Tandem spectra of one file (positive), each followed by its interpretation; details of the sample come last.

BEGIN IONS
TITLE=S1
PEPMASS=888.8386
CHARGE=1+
575.6174 4
580.0661 5
580.7899 5
581.5181 6 C36H69O5+
582.6900 4
589.4772 4
601.5605 9
602.5858 25 C40H76NO2+
603.5471 45
604.5304 6 C38H70NO4+
605.6196 12
607.5464 4
609.7273 6
629.7024 6
630.7197 10
631.5851 28
632.6309 7
744.0012 4
807.0111 7
830.8079 100
870.8857 11
871.8605 6
END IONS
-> Best ion formula, uncertain: C57H110NO5+. (p = 0.61). Retention 29.3 min.

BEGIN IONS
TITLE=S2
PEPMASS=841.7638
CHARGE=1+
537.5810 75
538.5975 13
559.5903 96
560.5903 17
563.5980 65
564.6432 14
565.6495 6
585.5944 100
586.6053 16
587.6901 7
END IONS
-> The ion is C53H102NaO5+. Another ion of the same compound would help confirm this. Retention 29.0 min.

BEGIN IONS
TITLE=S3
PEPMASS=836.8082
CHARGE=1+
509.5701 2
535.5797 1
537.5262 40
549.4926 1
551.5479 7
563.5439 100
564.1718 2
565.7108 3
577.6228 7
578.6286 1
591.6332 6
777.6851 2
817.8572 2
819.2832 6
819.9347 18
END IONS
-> The ion is C53H106NO5+. Retention 28.9 min.

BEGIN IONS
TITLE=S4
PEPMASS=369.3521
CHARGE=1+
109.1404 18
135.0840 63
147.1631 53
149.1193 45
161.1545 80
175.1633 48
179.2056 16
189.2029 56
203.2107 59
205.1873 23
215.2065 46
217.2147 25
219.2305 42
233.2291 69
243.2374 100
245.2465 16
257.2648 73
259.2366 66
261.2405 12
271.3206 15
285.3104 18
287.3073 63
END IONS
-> Best ion formula, uncertain: C27H45+. This scan alone may not settle the call. Some main peaks are unassigned, so the spectrum may be mixed. Retention 29.1 min.

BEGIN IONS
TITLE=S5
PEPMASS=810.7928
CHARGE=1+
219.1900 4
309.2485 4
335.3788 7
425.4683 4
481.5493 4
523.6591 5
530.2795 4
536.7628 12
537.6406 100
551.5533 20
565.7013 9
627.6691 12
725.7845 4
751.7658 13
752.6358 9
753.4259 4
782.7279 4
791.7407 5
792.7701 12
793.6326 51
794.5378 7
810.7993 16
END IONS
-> Best ion formula, uncertain: C51H104NO5+. This scan alone may not settle the call. Retention 29.0 min.

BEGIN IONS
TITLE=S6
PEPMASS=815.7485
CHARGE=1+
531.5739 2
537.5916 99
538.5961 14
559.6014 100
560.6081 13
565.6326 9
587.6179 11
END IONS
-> Best ion formula, uncertain: C51H100NaO5+. Another ion of the same compound would help confirm this. Retention 29.0 min.

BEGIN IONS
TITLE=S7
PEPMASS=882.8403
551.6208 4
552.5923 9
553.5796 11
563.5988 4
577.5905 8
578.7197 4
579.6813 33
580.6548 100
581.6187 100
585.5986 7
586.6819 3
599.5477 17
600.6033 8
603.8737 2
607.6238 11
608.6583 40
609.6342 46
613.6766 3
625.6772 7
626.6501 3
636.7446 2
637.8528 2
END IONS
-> The ion is C55H110NO6+. The selected precursor is its M+2 isotope peak. Retention 29.2 min.

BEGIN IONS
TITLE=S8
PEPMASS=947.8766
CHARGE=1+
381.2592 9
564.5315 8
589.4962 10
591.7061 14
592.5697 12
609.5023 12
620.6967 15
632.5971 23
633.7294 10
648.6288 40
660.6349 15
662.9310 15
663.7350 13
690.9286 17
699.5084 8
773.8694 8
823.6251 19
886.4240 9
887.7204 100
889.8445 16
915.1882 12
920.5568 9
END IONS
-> The ion is C59H115N2O6+. Another ion of the same compound would help confirm this. Retention 29.1 min.

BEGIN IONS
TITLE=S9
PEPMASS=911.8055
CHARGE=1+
95.0877 1
97.1034 1
109.1037 1
239.2380 1 C16H31O+
265.2532 1 C18H33O+
267.2686 1 C18H35O+
551.5049 1
577.5208 3 C37H69O4+
579.5363 2
599.5023 3 C37H68NaO4+
601.5183 2
605.5521 12
606.5553 1
607.5675 6
627.5339 13 C39H72NaO4+
628.5371 1
629.5499 5
633.5829 4
655.5651 4 C41H76NaO4+
911.8063 100 precursor
END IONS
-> Likely formula C57H108O6 ([M+Na]+, ion C57H108NaO6+). (p = 0.86). Retention 29.1 min.

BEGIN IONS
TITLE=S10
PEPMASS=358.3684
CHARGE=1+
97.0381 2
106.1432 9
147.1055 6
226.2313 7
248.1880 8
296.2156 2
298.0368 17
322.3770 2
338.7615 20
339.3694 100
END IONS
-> Best ion formula, uncertain: C22H48NO2+. Retention 29.1 min.

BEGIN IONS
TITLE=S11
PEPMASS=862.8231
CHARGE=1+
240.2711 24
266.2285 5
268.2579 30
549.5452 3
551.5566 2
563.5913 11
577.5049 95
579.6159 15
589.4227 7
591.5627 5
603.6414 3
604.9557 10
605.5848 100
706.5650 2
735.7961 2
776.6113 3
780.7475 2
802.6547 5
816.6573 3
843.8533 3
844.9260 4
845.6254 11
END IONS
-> Best ion formula, uncertain: C55H108NO5+. This scan alone may not settle the call. Retention 29.3 min.

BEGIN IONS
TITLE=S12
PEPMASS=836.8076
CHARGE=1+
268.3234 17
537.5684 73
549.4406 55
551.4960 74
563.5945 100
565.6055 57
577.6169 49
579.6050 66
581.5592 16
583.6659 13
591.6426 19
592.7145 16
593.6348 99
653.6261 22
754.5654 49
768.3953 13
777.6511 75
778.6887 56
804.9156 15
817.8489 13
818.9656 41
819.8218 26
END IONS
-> Best ion formula, uncertain: C53H106NO5+. Retention 29.3 min.

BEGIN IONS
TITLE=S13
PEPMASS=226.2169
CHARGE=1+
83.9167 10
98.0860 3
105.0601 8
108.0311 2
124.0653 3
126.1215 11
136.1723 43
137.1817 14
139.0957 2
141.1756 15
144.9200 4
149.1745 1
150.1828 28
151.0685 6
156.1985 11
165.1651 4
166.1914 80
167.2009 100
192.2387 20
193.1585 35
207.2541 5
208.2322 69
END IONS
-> Best ion formula, uncertain: C14H28NO+. This scan alone may not settle the call. Some main peaks are unassigned, so the spectrum may be mixed. Retention 29.2 min.

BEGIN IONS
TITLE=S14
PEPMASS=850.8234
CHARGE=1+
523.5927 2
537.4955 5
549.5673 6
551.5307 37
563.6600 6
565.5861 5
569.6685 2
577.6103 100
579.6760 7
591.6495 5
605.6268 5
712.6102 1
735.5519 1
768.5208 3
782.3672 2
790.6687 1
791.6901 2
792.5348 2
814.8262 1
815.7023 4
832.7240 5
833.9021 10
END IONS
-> Best ion formula, uncertain: C54H108NO5+. Retention 29.2 min.

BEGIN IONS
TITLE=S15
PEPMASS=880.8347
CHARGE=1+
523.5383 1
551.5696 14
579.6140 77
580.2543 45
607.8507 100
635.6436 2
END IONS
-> Best ion formula, uncertain: C55H110NO6+. This scan alone may not settle the call. Some main peaks are unassigned, so the spectrum may be mixed. Retention 29.1 min.

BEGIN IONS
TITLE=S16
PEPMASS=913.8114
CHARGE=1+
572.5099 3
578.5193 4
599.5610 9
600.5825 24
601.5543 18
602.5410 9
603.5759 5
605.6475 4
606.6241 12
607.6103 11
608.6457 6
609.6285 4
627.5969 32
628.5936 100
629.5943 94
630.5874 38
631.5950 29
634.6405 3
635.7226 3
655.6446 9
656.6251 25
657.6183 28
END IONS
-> Best ion formula, uncertain: C57H108NaO6+. The selected precursor is its M+2 isotope peak. Retention 29.2 min.

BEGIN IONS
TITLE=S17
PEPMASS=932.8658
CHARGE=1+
549.5476 13
575.5609 2
577.5914 42 C39H77O2+
603.5209 16 C38H69NO4+•
604.5436 1
605.6321 71
631.6241 65
633.6451 100
634.3596 3
659.6730 40 C45H87O2+
661.6998 11
687.6967 3
897.9011 2
915.8604 41 C59H113NO5+•
END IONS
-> Best ion formula, uncertain: C59H114NO6+. (p = 0.87). Retention 29.1 min.

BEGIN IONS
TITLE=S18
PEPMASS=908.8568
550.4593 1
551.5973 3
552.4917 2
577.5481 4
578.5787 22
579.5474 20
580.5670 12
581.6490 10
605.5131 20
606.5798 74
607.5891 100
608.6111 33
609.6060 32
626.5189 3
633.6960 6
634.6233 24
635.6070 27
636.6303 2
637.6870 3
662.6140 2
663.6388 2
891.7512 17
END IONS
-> The ion is C57H112NO6+. The selected precursor is its M+2 isotope peak. Retention 29.2 min.

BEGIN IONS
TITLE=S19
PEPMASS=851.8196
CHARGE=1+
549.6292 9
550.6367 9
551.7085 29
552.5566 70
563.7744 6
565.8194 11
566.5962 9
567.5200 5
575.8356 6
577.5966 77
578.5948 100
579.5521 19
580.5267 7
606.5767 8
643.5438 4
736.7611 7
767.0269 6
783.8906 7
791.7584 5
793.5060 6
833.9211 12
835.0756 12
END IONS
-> Best ion formula, uncertain: C53H107N2O5+. This scan alone may not settle the call. Retention 29.0 min.

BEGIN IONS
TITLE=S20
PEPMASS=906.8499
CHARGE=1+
523.5590 4
551.5772 6 C37H75O2+
577.6104 19
579.5972 28
605.6148 100
607.6177 34
633.6470 45
635.7928 1
661.6884 5 C45H89O2+
888.8439 1
889.9131 13
END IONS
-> Best ion formula, uncertain: C57H112NO6+. This scan alone may not settle the call. (p = 0.84). Retention 29.1 min.

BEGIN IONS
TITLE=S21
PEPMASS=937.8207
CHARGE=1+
571.5721 7
577.6579 3
597.6649 2
599.6147 29 C42H79O+
603.6077 3
605.6467 6
625.6249 29 C42H82NaO+
627.6409 58 C42H84NaO+
631.6447 6
633.6845 12
653.6418 61
654.4043 2
655.6741 100
659.6452 4
661.7186 1
681.6653 36
683.7153 9
709.6846 3
END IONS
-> Likely formula C59H110O6 ([M+Na]+, ion C59H110NaO6+). This scan alone may not settle the call. (p = 0.87). Retention 29.1 min.

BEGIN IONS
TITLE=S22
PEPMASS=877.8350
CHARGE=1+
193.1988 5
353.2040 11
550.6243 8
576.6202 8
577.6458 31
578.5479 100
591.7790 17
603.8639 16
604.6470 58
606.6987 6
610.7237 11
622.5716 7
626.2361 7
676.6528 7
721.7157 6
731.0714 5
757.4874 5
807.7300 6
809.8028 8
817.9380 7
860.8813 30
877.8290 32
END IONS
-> Best ion formula, uncertain: C55H109N2O5+. Another ion of the same compound would help confirm this. Retention 29.0 min.

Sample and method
Source: Homo sapiens
Instrument: LTQ Orbitrap Velos
Strain: HEK293T
Time: 48 h
Material: cells
Treatment: viral protein M plasmid
Dataset: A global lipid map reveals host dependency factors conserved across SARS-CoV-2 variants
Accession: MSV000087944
